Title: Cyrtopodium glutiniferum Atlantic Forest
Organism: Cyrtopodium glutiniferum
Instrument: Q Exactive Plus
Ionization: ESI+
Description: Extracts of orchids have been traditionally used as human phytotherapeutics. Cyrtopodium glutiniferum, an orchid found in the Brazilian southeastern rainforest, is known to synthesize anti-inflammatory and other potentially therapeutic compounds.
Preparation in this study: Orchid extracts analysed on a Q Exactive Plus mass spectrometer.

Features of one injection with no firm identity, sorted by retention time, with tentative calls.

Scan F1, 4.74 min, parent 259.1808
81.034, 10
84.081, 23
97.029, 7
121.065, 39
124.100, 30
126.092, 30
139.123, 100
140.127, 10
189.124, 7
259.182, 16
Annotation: Ion formula probably C16H23N2O+.
Annotated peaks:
81.034: C5H5O+
84.081: C5H10N+
121.065: C8H9O+
126.092: C7H12NO+
139.123: C8H15N2+
259.182: precursor

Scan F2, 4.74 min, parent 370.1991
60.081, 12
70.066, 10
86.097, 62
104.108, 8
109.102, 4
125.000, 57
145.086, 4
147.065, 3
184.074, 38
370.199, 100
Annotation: Ion formula probably C15H33NO7P+.
Annotated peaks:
60.081: C3H10N+
70.066: C4H8N+
86.097: C5H12N+
104.108: C5H14NO+
109.102: C8H13+
125.000: C2H6O4P+
145.086: C7H13O3+
147.065: C6H11O4+
184.074: C5H15NO4P+
370.199: precursor

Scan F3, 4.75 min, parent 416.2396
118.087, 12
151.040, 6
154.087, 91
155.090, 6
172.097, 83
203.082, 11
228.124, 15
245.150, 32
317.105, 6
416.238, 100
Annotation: By mass alone: 172.097 C8H14NO3+, 154.087 C8H12NO2+, 118.087 C5H12NO2+. Ranked ion formulas (unconfirmed): C19H34N3O7+ 0.49.

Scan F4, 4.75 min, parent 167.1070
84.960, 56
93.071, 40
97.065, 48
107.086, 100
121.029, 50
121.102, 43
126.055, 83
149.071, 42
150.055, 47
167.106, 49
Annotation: Likely formula C10H14O2 ([M+H]+, ion C10H15O2+).
Annotated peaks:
93.071: C7H9+ loss of C3H6O2
97.065: C6H9O+ loss of C4H6O
107.086: C8H11+ loss of C2H4O2
121.102: C9H13+ loss of CH2O2
167.106: precursor

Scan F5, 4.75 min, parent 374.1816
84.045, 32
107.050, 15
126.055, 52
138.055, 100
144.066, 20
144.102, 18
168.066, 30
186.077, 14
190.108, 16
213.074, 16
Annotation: Ion formula probably C17H28NO8+.
Annotated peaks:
84.045: C4H6NO+
107.050: C7H7O+
126.055: C6H8NO2+
138.055: C7H8NO2+
144.066: C6H10NO3+
144.102: C7H14NO2+
168.066: C8H10NO3+
186.077: C8H12NO4+
190.108: C8H16NO4+

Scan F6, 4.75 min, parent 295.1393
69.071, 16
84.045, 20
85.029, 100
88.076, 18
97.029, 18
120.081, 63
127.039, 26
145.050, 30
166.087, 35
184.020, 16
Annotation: By mass alone: 145.050 C6H9O4+, 120.081 C8H10N+, 88.076 C4H10NO+, 85.029 C4H5O2+, 84.045 C4H6NO+, 69.071 C5H9+. Commonly read as 120.081 (phenylalanine immonium), 84.045 (glutamate or glutamine fragment), though other structures fit.

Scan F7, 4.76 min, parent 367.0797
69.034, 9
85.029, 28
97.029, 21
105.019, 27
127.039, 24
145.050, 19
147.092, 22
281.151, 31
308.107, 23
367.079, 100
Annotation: Likely formula C15H20O8 ([M+K]+, ion C15H20KO8+). This ion alone may not settle the call.
Annotated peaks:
69.034: C4H5O+
85.029: C4H5O2+
97.029: C5H5O2+
105.019: C3H5O4+
127.039: C6H7O3+
145.050: C6H9O4+
367.079: precursor

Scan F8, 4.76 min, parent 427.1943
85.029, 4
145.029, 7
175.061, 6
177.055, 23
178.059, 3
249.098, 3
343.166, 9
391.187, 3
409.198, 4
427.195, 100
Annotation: By mass alone: 85.029 C4H5O2+.

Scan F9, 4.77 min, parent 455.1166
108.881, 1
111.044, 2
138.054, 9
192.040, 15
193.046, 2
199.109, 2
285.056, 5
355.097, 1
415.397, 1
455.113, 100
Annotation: By mass alone: 111.044 C6H7O2+.

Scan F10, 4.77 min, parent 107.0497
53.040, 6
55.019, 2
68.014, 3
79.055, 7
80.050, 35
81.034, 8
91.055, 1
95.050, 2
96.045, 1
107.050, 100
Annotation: Composition C7H7O+; not identified further.

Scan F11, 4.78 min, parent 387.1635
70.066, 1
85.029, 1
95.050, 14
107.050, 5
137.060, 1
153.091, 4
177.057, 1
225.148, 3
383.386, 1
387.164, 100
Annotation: Likely formula C16H28O9 ([M+Na]+, ion C16H28NaO9+). This ion alone may not settle the call.
Annotated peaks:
85.029: C4H5O2+
95.050: C6H7O+
107.050: C7H7O+
137.060: C8H9O2+
153.091: C9H13O2+
225.148: C11H22NaO3+
387.164: precursor

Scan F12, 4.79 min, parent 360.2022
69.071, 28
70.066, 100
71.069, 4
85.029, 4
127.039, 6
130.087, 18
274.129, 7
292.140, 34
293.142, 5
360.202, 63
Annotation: Likely formula C17H29NO7 ([M+H]+, ion C17H30NO7+).
Annotated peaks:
69.071: C5H9+
70.066: C4H8N+
85.029: C4H5O2+
127.039: C6H7O3+
130.087: C6H12NO2+
292.140: C12H22NO7+ loss of C5H8
360.202: precursor

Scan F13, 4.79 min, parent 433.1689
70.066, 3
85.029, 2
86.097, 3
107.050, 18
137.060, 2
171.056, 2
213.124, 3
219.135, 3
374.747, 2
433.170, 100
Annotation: By mass alone: 171.056 C10H7N2O+, 137.060 C8H9O2+, 107.050 C7H7O+, 86.097 C5H12N+, 85.029 C4H5O2+, 70.066 C4H8N+. Commonly read as 86.097 (leucine or isoleucine immonium), 70.066 (proline immonium), though other structures fit. Ranked ion formulas (unconfirmed): C15H25N6O9+ 0.12.

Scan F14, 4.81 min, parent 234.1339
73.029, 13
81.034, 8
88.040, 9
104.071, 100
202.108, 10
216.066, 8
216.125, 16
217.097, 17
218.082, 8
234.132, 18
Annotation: [M+H]+ of C10H19NO5; best candidate, uncertain: Methyl pantothenate, COC(=O)CCNC(=O)C(O)C(C)(C)CO. Class: Carboxylic acids and derivatives.
Annotated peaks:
73.029: C3H5O2+
81.034: C5H5O+
88.040: C3H6NO2+
104.071: C4H10NO2+
202.108: C9H16NO4+ loss of CH4O
216.125: C10H18NO4+ loss of H2O
234.132: precursor
Candidates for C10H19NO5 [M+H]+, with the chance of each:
Methyl pantothenate, COC(=O)CCNC(=O)C(O)C(C)(C)CO: 59%
something else: 41%

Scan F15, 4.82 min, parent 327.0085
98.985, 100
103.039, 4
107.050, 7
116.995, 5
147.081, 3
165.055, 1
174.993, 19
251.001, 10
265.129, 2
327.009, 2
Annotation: Ion formula probably C9H19Cl3O4P+.

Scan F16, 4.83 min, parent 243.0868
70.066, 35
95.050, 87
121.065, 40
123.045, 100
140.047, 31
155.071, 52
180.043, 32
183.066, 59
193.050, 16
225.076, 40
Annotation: Losses from the precursor: H2O to 225.076, C2H4O2 to 183.066. By mass alone: 155.071 C8H11O3+, 123.045 C7H7O2+, 121.065 C8H9O+, 95.050 C6H7O+.

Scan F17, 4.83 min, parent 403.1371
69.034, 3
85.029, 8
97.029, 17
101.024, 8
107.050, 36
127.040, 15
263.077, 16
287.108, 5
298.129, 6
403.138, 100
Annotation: Likely formula C16H28O9 ([M+K]+, ion C16H28KO9+). This ion alone may not settle the call.
Annotated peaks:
69.034: C4H5O+
85.029: C4H5O2+
97.029: C5H5O2+
101.024: C4H5O3+
107.050: C7H7O+
127.040: C6H7O3+
263.077: C10H15O8+
403.138: precursor

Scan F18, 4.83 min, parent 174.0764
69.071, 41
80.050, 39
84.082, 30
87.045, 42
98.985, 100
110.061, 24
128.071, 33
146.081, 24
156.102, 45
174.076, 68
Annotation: Composition C7H12NO4+; not identified further.
Annotated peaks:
69.071: C5H9+
80.050: C5H6N+ loss of C2H6O4
84.082: C5H10N+ loss of C2H2O4
87.045: C4H7O2+ loss of C3H5NO2
110.061: C6H8NO+ loss of CH2O2 + H2O
128.071: C6H10NO2+ loss of CH2O2
146.081: C6H12NO3+ loss of CO
174.076: precursor

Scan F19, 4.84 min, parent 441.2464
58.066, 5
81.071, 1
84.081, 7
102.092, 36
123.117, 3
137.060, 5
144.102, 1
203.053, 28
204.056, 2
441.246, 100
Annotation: By mass alone: 123.117 C9H15+, 102.092 C5H12NO+, 84.081 C5H10N+, 58.066 C3H8N+. Commonly read as 84.081 (lysine or pipecolate immonium), though other structures fit.

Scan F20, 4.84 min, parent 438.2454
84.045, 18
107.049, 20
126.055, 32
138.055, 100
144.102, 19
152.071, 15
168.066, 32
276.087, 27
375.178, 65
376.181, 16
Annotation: By mass alone: 168.066 C8H10NO3+, 152.071 C8H10NO2+, 138.055 C7H8NO2+, 126.055 C6H8NO2+, 107.049 C7H7O+, 84.045 C4H6NO+. Commonly read as 84.045 (glutamate or glutamine fragment), though other structures fit.

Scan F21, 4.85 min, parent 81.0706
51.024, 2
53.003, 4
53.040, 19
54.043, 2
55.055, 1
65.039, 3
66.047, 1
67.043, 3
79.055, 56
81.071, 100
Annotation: Losses from the precursor: C2H4 to 53.040. By mass alone: 79.055 C6H7+.

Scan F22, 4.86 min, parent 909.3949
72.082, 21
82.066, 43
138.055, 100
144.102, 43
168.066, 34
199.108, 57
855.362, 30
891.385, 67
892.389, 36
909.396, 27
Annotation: By mass alone: 138.055 C7H8NO2+, 82.066 C5H8N+.

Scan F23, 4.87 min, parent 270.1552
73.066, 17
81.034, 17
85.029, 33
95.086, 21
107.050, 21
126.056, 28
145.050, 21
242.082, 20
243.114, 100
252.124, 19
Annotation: By mass alone: 73.066 C4H9O+.

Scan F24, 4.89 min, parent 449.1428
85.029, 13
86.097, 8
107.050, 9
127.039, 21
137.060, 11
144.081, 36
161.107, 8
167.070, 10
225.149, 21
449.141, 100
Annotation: By mass alone: 144.081 C10H10N+, 127.039 C6H7O3+, 107.050 C7H7O+, 86.097 C5H12N+, 85.029 C4H5O2+. Commonly read as 86.097 (leucine or isoleucine immonium), though other structures fit.

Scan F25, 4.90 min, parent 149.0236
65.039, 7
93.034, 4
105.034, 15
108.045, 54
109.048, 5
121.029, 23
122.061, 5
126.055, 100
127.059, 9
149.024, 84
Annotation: Ion formula probably C8H5O3+. Possibly formed in the source.

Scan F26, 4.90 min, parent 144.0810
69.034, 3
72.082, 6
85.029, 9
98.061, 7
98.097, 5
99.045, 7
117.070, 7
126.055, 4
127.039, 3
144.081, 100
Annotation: Ion formula probably C10H10N+. This scan alone may not settle the call.

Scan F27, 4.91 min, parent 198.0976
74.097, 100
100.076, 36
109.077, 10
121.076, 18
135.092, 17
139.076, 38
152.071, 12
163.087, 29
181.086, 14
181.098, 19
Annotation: Ion formula probably C6H16NO6+. Some main peaks are unassigned, so the spectrum may be mixed.

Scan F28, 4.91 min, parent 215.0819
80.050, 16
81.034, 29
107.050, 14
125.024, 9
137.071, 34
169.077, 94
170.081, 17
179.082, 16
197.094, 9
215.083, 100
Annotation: Likely formula C12H10N2O2 ([M+H]+, ion C12H11N2O2+).
Annotated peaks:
80.050: C5H6N+
81.034: C5H5O+
107.050: C7H7O+
169.077: C11H9N2+ loss of CH2O2
215.083: precursor
Candidates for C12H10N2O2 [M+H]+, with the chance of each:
4-methyl-2,2'-bipyridine-4'-carboxylic acid, Cc1ccnc(-c2cc(C(=O)O)ccn2)c1: 20%
4,9-dihydro-3H-pyrido[3,4-b]indole-3-carboxylic acid, O=C(O)C1Cc2c([nH]c3ccccc23)C=N1: 14%
something else: 66%

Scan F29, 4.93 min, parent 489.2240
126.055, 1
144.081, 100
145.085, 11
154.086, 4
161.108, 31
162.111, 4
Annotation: By mass alone: 161.108 C10H13N2+, 144.081 C10H10N+. Ranked ion formulas (unconfirmed): C25H33N2O8+ 0.32.

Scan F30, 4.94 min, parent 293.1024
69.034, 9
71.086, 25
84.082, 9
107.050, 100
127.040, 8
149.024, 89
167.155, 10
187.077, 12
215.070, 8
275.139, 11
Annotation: Ion formula probably C15H17O6+.
Annotated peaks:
69.034: C4H5O+
71.086: C5H11+
107.050: C7H7O+
127.040: C6H7O3+
149.024: C8H5O3+
187.077: C12H11O2+
